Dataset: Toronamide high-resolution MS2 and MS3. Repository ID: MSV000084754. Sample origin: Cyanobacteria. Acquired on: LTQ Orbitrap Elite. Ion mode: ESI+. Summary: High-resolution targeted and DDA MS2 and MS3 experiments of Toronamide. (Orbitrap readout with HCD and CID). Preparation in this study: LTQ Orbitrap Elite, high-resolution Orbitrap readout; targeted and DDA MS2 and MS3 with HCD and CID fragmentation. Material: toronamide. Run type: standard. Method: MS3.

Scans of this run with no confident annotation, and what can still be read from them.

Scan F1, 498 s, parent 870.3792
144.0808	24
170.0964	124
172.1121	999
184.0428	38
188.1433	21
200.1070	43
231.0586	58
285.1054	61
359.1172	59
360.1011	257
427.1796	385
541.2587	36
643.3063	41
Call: By mass alone: 172.1121 C12H14N+, 170.0964 C12H12N+.

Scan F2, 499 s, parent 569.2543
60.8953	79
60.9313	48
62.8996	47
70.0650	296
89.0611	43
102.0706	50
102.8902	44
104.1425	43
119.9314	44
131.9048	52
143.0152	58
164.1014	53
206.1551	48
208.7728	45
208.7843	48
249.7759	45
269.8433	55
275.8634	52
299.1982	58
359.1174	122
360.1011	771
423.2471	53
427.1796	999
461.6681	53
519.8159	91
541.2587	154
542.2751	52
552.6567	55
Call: By mass alone: 70.0650 C4H8N+.

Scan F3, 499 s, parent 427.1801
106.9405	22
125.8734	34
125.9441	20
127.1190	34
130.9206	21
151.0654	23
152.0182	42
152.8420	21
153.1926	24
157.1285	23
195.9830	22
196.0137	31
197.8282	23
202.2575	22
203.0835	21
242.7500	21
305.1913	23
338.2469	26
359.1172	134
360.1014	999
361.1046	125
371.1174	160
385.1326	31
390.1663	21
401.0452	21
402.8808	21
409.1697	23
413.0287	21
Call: Not annotated.

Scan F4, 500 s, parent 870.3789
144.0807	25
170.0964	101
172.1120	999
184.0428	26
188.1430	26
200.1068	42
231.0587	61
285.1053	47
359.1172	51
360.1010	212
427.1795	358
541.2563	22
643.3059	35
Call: By mass alone: 172.1120 C12H14N+, 170.0964 C12H12N+.

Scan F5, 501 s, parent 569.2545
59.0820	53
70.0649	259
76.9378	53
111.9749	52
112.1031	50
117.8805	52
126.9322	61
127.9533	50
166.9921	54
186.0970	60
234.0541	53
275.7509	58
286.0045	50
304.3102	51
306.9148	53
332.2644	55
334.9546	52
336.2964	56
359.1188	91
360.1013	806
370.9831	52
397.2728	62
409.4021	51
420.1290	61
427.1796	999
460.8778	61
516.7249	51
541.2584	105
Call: By mass alone: 70.0649 C4H8N+.

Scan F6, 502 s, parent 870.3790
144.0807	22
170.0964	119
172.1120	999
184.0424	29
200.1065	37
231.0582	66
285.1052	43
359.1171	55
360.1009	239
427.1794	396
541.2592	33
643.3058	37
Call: By mass alone: 172.1120 C12H14N+, 170.0964 C12H12N+.

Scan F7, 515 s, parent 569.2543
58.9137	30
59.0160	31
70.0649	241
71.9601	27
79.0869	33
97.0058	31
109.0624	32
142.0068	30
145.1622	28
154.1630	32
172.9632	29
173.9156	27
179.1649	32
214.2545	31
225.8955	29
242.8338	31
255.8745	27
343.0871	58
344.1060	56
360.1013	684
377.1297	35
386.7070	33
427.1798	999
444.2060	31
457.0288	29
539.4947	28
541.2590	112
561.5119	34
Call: By mass alone: 70.0649 C4H8N+.
